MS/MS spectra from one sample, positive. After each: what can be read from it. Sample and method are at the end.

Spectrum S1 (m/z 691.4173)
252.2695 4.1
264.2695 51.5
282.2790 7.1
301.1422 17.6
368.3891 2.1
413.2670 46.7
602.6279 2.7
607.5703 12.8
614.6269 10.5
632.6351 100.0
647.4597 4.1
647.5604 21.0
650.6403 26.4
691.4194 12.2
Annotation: Ion formula probably C40H60NaO8+. This scan alone may not settle the call. Much of the strong signal is not assigned to this ion. Retention 532 s.

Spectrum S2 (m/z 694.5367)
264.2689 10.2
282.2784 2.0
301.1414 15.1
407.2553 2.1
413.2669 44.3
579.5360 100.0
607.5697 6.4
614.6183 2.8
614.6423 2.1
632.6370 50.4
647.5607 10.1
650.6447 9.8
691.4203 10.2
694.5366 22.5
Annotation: The ion is C37H77NO8P+. Retention 532 s.

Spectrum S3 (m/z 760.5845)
184.0729 17.5 [C5H15NO4P+]
264.2700 3.0
301.1404 4.3 [C11H26O7P+]
407.2559 2.6
413.2653 17.5 [C19H42O7P+]
579.5365 100.0 [C37H71O4+ (loss of C5H12NO4P)]
614.6245 2.4
632.6340 25.6
647.5634 5.8 [C41H75O5+ (loss of CH8NO3P)]
650.6479 5.0
691.4040 2.7
691.4291 2.9
694.5374 19.9 [C37H77NO8P+ (loss of C5H6)]
760.5850 56.8 [C42H83NO8P+ precursor]
Annotation: Ion formula probably C42H83NO8P+. This scan alone may not settle the call. Retention 533 s.

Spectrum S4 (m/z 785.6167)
184.0731 30.4 [C5H15NO4P+]
413.2664 12.9
579.5355 84.6
607.5774 2.7
632.6344 18.9 [C42H82NO2+ (loss of C2H4NO5P)]
647.5618 2.6
650.6451 4.3 [C42H84NO3+ (loss of C2H2NO4P)]
691.4324 2.1
694.5441 14.0 [C40H75N2O5P+•]
760.5834 100.0
785.6112 2.8 [C44H86N2O7P+ precursor]
Annotation: Ion formula probably C44H86N2O7P+. Retention 533 s.

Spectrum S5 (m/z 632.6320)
135.1161 2.0
159.1169 1.6
252.2715 4.1
264.2681 55.4 [C18H34N+]
282.2772 15.2
368.3940 2.5
602.6301 2.1
614.6298 15.8
632.6378 100.0 [C42H82NO2+ precursor]
Annotation: Ion formula probably C42H82NO2+. This scan alone may not settle the call. Retention 533 s.

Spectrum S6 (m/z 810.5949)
146.9827 2.6
149.0272 2.8
184.0743 14.4 [C5H15NO4P+]
380.2794 9.3 [C22H38NO4+]
380.3029 2.8
599.4587 3.6
599.5053 45.5 [C39H67O4+]
599.6219 1.8
625.5046 3.2
625.5305 1.9 [C38H74O4P+ (loss of C8H11NO4)]
751.4835 2.8
751.5483 2.0
808.0341 4.2
810.5981 100.0 [C46H85NO8P+ precursor]
Annotation: Ion formula probably C46H85NO8P+. This scan alone may not settle the call. Retention 536 s.

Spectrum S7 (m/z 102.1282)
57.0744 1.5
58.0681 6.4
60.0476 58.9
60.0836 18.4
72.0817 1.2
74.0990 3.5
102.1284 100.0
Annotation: Ion formula probably C6H16N+. Retention 538 s.

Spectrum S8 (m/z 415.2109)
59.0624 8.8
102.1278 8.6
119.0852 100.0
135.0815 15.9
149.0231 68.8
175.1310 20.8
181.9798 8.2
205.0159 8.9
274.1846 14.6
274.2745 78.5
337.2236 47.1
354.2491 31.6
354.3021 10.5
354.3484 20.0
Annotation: Ion formula probably C24H31O6+. Retention 539 s.

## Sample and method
Sample origin: Mus musculus
Sex: male
Time: 1 year old
Material: retinal tissue
Method: QTOF positive mode
Study: Metabolomics Workbench ST000681 - GNPS - Retinal tissue knockout to study efflux of cholesterol (AGCA1/G1 double KO - TY and LysM cre)
